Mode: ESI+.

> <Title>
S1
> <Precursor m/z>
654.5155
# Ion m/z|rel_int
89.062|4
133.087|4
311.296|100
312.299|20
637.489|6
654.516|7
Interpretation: Composition C34H72NO10+; not identified further. Retention 6.9 min.

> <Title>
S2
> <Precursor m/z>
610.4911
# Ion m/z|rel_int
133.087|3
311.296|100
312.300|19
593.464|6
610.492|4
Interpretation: [M+NH4]+ of C32H64O9; a weak lead is CCCCCCCCCCCCCCCCCC(=O)OCCOCCOCCOCCOCCOCCOCCO or something close to it. Retention 6.9 min.
Chance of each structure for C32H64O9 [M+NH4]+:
  CCCCCCCCCCCCCCCCCC(=O)OCCOCCOCCOCCOCCOCCOCCO, p=58%
  something else, p=42%
Annotated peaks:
  m/z 311.296 C20H39O2+
  m/z 610.492 C32H68NO9+ (precursor)

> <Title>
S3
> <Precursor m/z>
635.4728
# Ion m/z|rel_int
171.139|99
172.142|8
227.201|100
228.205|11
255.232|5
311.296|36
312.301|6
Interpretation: Best ion formula, uncertain: C34H67O10+. Retention 7.0 min.

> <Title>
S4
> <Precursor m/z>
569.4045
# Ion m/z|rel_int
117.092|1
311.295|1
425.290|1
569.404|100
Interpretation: Best ion formula, uncertain: C30H58NaO8+. This ion alone may not settle the call. Retention 7.2 min.
Annotated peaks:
  m/z 117.092 C6H13O2+
  m/z 425.290 C22H42NaO6+
  m/z 569.404 C30H58NaO8+ (precursor)

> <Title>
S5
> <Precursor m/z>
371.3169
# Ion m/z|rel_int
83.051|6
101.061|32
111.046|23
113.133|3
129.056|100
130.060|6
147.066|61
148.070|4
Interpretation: [M+H]+ of C22H42O4, probably Di(2-ethylhexyl) adipate, CCCCC(CC)COC(=O)CCCCC(=O)OCC(CC)CCCC. Retention 7.5 min.
Chance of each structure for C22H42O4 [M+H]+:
  Di(2-ethylhexyl) adipate, CCCCC(CC)COC(=O)CCCCC(=O)OCC(CC)CCCC, p=71%
  bis(2,2,4-trimethylpentyl) hexanedioate, CC(C)CC(C)(C)COC(=O)CCCCC(=O)OCC(C)(C)CC(C)C, p=5%
  Dioctyl adipate, CCCCCCCCOC(=O)CCCCC(=O)OCCCCCCCC, p=4%
  something else, p=20%
Annotated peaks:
  m/z 83.051 C5H7O+
  m/z 101.061 C5H9O2+
  m/z 111.046 C6H7O2+
  m/z 129.056 C6H9O3+
  m/z 147.066 C6H11O4+

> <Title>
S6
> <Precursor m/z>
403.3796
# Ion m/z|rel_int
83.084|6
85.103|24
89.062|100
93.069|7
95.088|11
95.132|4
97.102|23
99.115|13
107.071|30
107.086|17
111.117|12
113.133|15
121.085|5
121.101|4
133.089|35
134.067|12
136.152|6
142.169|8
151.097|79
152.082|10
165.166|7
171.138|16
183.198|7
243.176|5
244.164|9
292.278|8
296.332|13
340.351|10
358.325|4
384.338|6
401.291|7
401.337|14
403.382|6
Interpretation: Composition C24H51O4+; not identified further. A better scan would help confirm this. Retention 7.6 min.

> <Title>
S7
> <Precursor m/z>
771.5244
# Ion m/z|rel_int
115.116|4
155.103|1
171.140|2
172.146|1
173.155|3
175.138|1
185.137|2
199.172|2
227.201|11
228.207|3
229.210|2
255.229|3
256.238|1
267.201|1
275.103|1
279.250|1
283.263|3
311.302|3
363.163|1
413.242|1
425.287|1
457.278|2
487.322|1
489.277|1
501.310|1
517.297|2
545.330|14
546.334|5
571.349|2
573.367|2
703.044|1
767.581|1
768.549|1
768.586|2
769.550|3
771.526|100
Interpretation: Low-mass fragments fit 173.155 C10H21O2+. Retention 7.8 min.

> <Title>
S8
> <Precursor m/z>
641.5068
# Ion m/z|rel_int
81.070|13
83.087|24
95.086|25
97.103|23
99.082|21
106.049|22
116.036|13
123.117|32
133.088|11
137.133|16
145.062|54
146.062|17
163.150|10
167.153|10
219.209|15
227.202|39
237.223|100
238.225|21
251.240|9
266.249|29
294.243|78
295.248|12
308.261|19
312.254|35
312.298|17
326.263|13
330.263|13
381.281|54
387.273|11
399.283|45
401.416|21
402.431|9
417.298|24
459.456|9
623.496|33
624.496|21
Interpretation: Low-mass fragments fit 145.062 C5H9N2O3+, 137.133 C10H17+, 95.086 C7H11+. Retention 8.3 min.

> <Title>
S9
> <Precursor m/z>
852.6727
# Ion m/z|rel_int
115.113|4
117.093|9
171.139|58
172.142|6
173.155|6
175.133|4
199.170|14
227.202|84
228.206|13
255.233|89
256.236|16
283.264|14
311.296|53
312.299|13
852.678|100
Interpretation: Low-mass fragments fit 171.139 C10H19O2+, 115.113 C7H15O+. Retention 8.3 min.

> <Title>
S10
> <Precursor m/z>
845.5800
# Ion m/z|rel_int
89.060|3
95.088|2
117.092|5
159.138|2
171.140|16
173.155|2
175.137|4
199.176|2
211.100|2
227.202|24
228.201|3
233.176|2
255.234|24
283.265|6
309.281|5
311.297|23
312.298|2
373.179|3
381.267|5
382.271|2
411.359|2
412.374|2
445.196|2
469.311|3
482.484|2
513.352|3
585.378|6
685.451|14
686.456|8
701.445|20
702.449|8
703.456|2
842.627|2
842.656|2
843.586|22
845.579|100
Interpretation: Low-mass fragments fit 173.155 C10H21O2+, 117.092 C6H13O2+, 89.060 C4H9O2+. Retention 8.3 min.

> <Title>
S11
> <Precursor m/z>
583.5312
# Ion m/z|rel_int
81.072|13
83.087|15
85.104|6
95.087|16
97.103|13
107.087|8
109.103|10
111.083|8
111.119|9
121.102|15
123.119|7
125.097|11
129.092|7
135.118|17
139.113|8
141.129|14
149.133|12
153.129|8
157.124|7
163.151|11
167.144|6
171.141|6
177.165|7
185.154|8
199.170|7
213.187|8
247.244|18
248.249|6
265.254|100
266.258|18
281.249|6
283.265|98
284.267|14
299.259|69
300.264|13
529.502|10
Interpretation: Ion C36H71O5+, likely [M+H]+ of C36H70O5; structure open. Retention 8.7 min.

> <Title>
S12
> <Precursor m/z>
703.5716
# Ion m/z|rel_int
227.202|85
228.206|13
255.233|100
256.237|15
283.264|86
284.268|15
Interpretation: Best ion formula, uncertain: C40H79O9+. Retention 9.0 min.
Annotated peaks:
  m/z 227.202 C14H27O2+
  m/z 283.264 C18H35O2+

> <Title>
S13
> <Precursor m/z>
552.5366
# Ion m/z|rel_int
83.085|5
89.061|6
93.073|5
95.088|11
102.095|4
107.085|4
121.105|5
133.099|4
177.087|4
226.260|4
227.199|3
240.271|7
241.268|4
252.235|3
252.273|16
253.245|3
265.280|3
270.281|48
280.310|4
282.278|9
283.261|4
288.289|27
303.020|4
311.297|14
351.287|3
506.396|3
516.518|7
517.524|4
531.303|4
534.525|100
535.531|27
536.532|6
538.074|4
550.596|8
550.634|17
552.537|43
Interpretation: Composition C35H70NO3+; not identified further. A better scan would help confirm this. Retention 9.1 min.

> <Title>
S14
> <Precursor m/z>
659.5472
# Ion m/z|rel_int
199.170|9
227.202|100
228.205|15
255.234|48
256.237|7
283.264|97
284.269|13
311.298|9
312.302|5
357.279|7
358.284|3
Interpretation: Best ion formula, uncertain: C38H75O8+. This ion alone may not settle the call. Retention 9.2 min.
Annotated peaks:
  m/z 199.170 C12H23O2+
  m/z 227.202 C14H27O2+
  m/z 255.234 C16H31O2+
  m/z 311.298 C20H39O2+

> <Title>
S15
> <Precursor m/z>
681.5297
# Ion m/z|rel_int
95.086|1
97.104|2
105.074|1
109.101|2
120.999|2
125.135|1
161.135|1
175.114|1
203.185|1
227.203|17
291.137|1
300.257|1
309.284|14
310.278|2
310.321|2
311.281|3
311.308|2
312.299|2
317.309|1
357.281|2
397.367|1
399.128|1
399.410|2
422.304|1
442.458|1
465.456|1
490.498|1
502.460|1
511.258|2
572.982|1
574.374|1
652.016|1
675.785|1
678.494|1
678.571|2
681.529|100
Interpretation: Low-mass fragments fit 109.101 C8H13+, 95.086 C7H11+. Retention 9.2 min.

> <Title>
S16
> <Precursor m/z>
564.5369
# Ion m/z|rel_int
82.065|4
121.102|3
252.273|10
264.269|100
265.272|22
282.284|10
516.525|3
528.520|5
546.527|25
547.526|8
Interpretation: Composition C36H70NO3+; not identified further. A better scan would help confirm this. Retention 9.2 min.

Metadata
Organism or sample type: Homo sapiens
Mass spectrometer: maXis
Treatment: diet with fewer than 10 types of plants
Method: maXis QTOF LC-MS
Data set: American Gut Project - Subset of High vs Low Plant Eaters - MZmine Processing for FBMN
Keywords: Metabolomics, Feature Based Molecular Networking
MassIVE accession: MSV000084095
